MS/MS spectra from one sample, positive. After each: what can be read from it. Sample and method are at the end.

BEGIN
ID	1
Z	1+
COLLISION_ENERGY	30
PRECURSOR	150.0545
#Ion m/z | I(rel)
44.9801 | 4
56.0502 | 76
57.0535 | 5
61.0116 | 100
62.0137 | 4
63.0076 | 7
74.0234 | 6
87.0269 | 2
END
By mass alone: 56.0502 C3H6N+. Formula: undetermined. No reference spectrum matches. It comes off at 82 s.

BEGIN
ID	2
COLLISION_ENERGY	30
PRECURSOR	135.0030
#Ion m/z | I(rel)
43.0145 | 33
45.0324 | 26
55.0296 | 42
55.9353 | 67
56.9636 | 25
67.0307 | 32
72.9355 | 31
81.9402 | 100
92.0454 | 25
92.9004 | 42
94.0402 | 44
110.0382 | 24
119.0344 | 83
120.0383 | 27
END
Formula: undetermined. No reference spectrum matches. It comes off at 98 s.

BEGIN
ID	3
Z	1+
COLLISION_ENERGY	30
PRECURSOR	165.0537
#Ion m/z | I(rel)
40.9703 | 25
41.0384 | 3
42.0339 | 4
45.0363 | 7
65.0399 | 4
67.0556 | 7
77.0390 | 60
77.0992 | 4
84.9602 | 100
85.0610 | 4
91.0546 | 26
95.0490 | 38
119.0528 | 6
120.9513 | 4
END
Neutral losses: C2H2O3 to 91.0546. Fragments: 95.0490 C6H7O+, 91.0546 C7H7+, 77.0390 C6H5+. The ion is C9H9O3+. Some main peaks are unassigned, so the spectrum may be mixed. It comes off at 105 s.

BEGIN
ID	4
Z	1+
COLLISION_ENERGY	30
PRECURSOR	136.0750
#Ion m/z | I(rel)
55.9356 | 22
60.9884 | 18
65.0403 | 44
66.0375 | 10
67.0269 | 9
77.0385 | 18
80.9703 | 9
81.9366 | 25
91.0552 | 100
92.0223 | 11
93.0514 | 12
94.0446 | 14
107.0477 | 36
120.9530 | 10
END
Neutral losses: CH3NO to 91.0552. Fragment formulas: 91.0552 C7H7+, 77.0385 C6H5+. The ion is C8H10NO+. Some main peaks are unassigned, so the spectrum may be mixed. It comes off at 107 s.

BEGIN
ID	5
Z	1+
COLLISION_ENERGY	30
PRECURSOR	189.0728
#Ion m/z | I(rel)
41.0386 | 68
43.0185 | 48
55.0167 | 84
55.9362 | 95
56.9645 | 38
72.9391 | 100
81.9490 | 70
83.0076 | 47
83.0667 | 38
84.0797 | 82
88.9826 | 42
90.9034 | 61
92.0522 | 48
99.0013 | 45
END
By mass alone: 84.0797 C5H10N+, 55.0167 C3H3O+. Formula: undetermined. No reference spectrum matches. The spectrum may be mixed. It comes off at 110 s.

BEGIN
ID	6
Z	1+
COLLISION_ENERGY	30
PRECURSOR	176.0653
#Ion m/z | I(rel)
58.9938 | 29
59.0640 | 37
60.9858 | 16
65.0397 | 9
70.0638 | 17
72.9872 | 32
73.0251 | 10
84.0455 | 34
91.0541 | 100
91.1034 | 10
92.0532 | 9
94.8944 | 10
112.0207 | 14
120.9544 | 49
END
Formula: undetermined. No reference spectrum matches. It comes off at 121 s.

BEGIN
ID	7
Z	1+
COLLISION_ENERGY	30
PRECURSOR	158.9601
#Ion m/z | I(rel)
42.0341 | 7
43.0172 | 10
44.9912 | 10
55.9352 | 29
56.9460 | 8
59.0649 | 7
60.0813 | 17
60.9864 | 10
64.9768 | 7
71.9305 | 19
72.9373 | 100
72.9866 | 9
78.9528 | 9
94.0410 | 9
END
Formula: undetermined. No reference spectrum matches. It comes off at 124 s.

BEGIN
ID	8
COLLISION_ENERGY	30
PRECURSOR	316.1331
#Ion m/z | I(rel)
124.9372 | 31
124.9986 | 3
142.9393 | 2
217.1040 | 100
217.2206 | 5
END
Best ion formula, uncertain: C12H23NNaO7+. Another ion of the same compound would help confirm this. (p = 0.67). It comes off at 125 s.

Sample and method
Instrument: Agilent 6530 QTOF
Method: metabolomics, positive mode, reversed phase C18, Agilent 6530 QTOF
Run type: pooled QC
Run details: chromatography: Reversed phase; Agilent ZORBAX Eclipse Plus C18 (50 x 2.1mm,1.8um); material: Blood (serum)
Project: A multi-omic census reveals obesity-associated microRNA miR-let-7 as novel instigator of adipose mitochondrial dysfunction and of intergenerational metabolic decline.
